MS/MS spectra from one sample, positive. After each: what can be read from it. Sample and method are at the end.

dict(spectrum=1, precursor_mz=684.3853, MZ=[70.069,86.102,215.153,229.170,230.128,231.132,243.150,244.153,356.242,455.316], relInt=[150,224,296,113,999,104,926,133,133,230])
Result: Likely formula C31H53N7O10 ([M+H]+, ion C31H54N7O10+). This scan alone may not settle the call. (p = 0.71). Elutes at 4.3 min.
Peaks:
243.150: C15H19N2O+
230.128: C13H16N3O+
215.153: C14H19N2+

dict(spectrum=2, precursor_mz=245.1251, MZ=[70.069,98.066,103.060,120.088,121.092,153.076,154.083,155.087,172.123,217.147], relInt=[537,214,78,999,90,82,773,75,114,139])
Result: Ion formula probably C9H17N4O4+. Possibly formed in the source. (p = 0.74). Elutes at 4.4 min.
Peaks:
154.083: C3H12N3O4+ (C6H5N lost)
153.076: C6H9N4O+ (C3H8O3 lost)

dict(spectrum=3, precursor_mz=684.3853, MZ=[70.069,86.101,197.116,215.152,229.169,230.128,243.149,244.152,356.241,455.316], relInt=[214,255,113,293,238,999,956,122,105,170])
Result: Likely formula C31H53N7O10 ([M+H]+, ion C31H54N7O10+). Likely class: Carboxylic acids and derivatives. This scan alone may not settle the call. (p = 0.83). Elutes at 4.2 min.
Peaks:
243.149: C15H19N2O+
230.128: C13H16N3O+

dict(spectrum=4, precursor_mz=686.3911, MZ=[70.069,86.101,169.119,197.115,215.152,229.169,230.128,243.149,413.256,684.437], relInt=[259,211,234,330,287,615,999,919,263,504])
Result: Ion formula probably C33H52N9O7+. This scan alone may not settle the call. (p = 0.61). Elutes at 4.2 min.
Peaks:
243.149: C15H19N2O+
230.128: C13H16N3O+
215.152: C14H19N2+
169.119: C6H13N6+
Chance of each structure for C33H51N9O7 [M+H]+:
CCC(C)C(NC(=O)C1CCCN1C(=O)C(Cc1ccccc1)NC(=O)C1CCCN1C(=O)CNC(=O)C(N)CCCNC(=N)N)C(=O)O, p=0.25
something else, p=0.75

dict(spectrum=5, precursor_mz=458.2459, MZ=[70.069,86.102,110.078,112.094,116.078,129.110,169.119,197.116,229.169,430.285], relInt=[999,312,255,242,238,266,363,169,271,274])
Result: Ion formula probably C22H32N7O4+. This scan alone may not settle the call. Elutes at 4.3 min.

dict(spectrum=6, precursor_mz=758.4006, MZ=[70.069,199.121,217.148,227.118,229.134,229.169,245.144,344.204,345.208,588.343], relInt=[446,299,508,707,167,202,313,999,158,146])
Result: Ion formula probably C37H56N7O10+. This scan alone may not settle the call. (p = 0.71). Elutes at 4.3 min.
Peaks:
229.134: C14H17N2O+
227.118: C14H15N2O+

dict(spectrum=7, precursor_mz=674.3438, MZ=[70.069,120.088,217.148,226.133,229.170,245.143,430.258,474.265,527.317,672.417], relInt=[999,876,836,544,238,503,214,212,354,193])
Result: Ion formula probably C32H48N7O9+. This scan alone may not settle the call. (p = 0.74). Elutes at 4.3 min.
Peaks:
226.133: C14H16N3+

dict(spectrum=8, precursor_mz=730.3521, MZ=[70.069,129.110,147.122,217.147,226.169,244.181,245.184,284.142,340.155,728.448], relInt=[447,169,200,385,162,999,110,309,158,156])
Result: Likely formula C35H51N7O8S ([M+H]+, ion C35H52N7O8S+). This scan alone may not settle the call. (p = 0.73). Elutes at 4.2 min.
Peaks:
244.181: C15H22N3+
217.147: C9H21N4S+

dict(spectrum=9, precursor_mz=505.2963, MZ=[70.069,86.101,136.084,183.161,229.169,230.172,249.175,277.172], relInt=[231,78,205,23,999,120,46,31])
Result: Likely formula C26H40N4O6 ([M+H]+, ion C26H41N4O6+). This scan alone may not settle the call. (p = 0.76). Elutes at 4.1 min.

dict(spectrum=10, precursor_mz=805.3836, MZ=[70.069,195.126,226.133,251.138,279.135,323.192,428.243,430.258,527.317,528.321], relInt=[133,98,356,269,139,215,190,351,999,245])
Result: Ion formula probably C37H57N8O10S+. This scan alone may not settle the call. (p = 0.69). Elutes at 4.3 min.
Chance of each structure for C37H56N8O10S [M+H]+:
CSCCC(N)C(=O)NC(Cc1ccccc1)C(=O)N1CCCC1C(=O)N1CCCC1C(=O)NC(CCC(N)=O)C(=O)NC(CO)C(=O)NC(C(=O)O)C(C)C (in silico), p=0.12
something else, p=0.88

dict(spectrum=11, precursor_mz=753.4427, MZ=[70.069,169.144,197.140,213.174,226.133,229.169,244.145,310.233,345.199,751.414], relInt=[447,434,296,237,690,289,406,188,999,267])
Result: Ion formula probably C35H61N8O10+. This scan alone may not settle the call. (p = 0.64). Elutes at 4.2 min.
Peaks:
244.145: C14H18N3O+
226.133: C14H16N3+
197.140: C9H17N4O+
169.144: C8H17N4+

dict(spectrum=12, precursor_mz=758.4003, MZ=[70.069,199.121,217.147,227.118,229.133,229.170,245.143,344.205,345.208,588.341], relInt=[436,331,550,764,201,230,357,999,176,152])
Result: Ion formula probably C37H56N7O10+. This scan alone may not settle the call. (p = 0.64). Elutes at 4.3 min.
Peaks:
229.133: C14H17N2O+
227.118: C14H15N2O+

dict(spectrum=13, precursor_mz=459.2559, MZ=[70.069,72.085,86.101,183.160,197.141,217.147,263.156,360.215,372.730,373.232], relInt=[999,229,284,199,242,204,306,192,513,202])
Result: Ion formula probably C24H35N4O5+. This scan alone may not settle the call. Elutes at 4.2 min.

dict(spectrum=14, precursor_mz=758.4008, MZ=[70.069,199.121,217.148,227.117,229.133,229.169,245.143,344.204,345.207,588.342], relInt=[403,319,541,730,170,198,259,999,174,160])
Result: Ion formula probably C37H56N7O10+. This scan alone may not settle the call. (p = 0.69). Elutes at 4.4 min.
Peaks:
229.133: C14H17N2O+
227.117: C14H15N2O+

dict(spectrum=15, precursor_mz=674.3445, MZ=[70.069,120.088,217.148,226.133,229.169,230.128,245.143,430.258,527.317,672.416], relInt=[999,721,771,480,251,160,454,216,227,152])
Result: Ion formula probably C32H48N7O9+. This scan alone may not settle the call. (p = 0.67). Elutes at 4.3 min.
Peaks:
230.128: C13H16N3O+
226.133: C14H16N3+
Chance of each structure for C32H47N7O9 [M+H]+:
CC(C)C(NC(=O)C(CO)NC(=O)C(CCC(N)=O)NC(=O)C1CCCN1C(=O)C1CCCN1C(=O)C(N)Cc1ccccc1)C(=O)O, p=0.48
something else, p=0.52

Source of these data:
Species: Burkholderia
Acquired on: impact
Time: 48 h
Extract: solid-phase extraction
Strain: Burkholderia cenocepacia J2315 hmgA variant
Genotype: hmgA variant
Medium: LB
Title: Burkholderia trimethoprim LB
Tags: Burkholderia, Trimethoprim
Accession: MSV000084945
